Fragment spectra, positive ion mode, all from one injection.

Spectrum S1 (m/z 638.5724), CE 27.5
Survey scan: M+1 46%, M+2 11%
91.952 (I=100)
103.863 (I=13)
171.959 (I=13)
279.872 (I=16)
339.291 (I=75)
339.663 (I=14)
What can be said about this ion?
Tentative composition C39H76NO5+. Some main peaks are unassigned, so the spectrum may be mixed. Observed at 884 s.

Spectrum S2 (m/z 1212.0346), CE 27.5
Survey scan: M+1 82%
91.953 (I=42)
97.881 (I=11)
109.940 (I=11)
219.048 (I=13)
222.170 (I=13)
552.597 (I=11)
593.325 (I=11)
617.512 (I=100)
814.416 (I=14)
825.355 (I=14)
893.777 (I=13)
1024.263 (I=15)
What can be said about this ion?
Ion formula C74H140NaO10+; adduct and structure open. Another ion of the same compound would help confirm this. Some main peaks are unassigned, so the spectrum may be mixed. Observed at 884 s.

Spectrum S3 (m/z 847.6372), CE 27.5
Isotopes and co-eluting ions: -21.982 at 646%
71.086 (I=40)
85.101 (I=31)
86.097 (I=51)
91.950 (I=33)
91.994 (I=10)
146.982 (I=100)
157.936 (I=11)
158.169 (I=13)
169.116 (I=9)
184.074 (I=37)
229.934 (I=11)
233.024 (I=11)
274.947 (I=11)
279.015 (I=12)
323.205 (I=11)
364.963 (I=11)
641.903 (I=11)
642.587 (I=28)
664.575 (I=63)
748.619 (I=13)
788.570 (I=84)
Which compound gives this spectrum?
Tentatively the lipid PC O-40:4 (C48H90NO7P, [M+Na]+). The selected precursor is its M+1 isotope peak. (p = 0.70). Observed at 884 s.

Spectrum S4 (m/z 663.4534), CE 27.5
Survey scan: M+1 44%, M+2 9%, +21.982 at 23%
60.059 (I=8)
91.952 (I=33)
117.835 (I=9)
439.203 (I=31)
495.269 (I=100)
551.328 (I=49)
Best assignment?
[M+H]+ of C42H63O4P; probably Tris(2,4-di-tert-butylphenyl)phosphate, CC(C)(C)c1ccc(OP(=O)(Oc2ccc(C(C)(C)C)cc2C(C)(C)C)Oc2ccc(C(C)(C)C)cc2C(C)(C)C)c(C(C)(C)C)c1 or a near isomer. Class: Organic phosphoric acids and derivatives. (p = 0.72). Observed at 884 s.
Possible structures for C42H63O4P [M+H]+ (probability): Tris(2,4-di-tert-butylphenyl)phosphate, CC(C)(C)c1ccc(OP(=O)(Oc2ccc(C(C)(C)C)cc2C(C)(C)C)Oc2ccc(C(C)(C)C)cc2C(C)(C)C)c(C(C)(C)C)c1, p=0.47 | tris(3,5-ditert-butylphenyl) phosphate, CC(C)(C)c1cc(OP(=O)(Oc2cc(C(C)(C)C)cc(C(C)(C)C)c2)Oc2cc(C(C)(C)C)cc(C(C)(C)C)c2)cc(C(C)(C)C)c1, p=0.04 | something else, p=0.49
Peaks: 551.328 = C34H48O4P+ | 495.269 = C30H40O4P+ | 439.203 = C26H32O4P+

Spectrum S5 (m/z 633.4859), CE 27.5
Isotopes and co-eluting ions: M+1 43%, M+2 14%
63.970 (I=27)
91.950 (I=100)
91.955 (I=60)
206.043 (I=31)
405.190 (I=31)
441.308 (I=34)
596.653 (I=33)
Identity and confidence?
Ion formula C37H70KO5+; adduct and structure open. Another ion of the same compound would help confirm this. Some main peaks are unassigned, so the spectrum may be mixed. Observed at 884 s.

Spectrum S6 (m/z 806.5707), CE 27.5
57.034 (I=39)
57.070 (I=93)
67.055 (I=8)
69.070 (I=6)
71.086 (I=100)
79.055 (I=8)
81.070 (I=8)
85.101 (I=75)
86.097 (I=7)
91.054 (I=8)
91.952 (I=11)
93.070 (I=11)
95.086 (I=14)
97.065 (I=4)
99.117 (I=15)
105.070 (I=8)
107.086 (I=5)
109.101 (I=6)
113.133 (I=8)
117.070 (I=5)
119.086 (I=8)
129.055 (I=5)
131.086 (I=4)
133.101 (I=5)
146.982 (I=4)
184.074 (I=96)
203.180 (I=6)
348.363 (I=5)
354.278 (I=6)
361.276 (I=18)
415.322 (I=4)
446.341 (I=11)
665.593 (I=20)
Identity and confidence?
Tentatively the lipid PC 38:6 (C46H80NO8P, [M+H]+). (p = 0.67) The spectrum may be mixed. Observed at 884 s.
Peaks: 665.593 = C45H77O3+ | 446.341 = C24H49NO4P+ | 415.322 = C27H43O3+ | 361.276 = C23H37O3+ | 348.363 = C24H46N+ | 203.180 = C15H23+ | 184.074 = C5H15NO4P+ | 133.101 = C10H13+ | 131.086 = C10H11+ | 129.055 = C6H9O3+ | 119.086 = C9H11+ | 117.070 = C9H9+ | 113.133 = C8H17+ | 109.101 = C8H13+ | 107.086 = C8H11+ | 105.070 = C8H9+ | 99.117 = C7H15+ | 97.065 = C6H9O+ | 95.086 = C7H11+ | 93.070 = C7H9+ | 91.054 = C7H7+ | 86.097 = C5H12N+ | 85.101 = C6H13+ | 81.070 = C6H9+ | 79.055 = C6H7+ | 71.086 = C5H11+ | 69.070 = C5H9+ | 67.055 = C5H7+ | 57.070 = C4H9+ | 57.034 = C3H5O+

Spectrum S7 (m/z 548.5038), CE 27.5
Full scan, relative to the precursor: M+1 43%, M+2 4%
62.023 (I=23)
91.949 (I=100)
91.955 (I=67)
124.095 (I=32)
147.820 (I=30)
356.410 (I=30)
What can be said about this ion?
Ion formula C35H66NO3+; adduct and structure open. This scan alone may not settle the call. Some main peaks are unassigned, so the spectrum may be mixed. Observed at 886 s.

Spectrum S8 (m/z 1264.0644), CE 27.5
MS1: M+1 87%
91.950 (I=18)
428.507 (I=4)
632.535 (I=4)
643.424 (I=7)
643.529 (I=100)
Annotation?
Tentative composition C78H144NaO10+. Another ion of the same compound would help confirm this. Some main peaks are unassigned, so the spectrum may be mixed. Observed at 887 s.

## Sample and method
Organism or sample type: Mus musculus
MS platform: Thermo Q Exactive Orbitrap
Material: blood plasma
Medium: high-fat diet
Treatment: dimethyl fumarate
Run details: diet: HFD; chromatography: Reversed phase; Thermo Acclaim C30 (150 x 2.1mm,3um)
Title: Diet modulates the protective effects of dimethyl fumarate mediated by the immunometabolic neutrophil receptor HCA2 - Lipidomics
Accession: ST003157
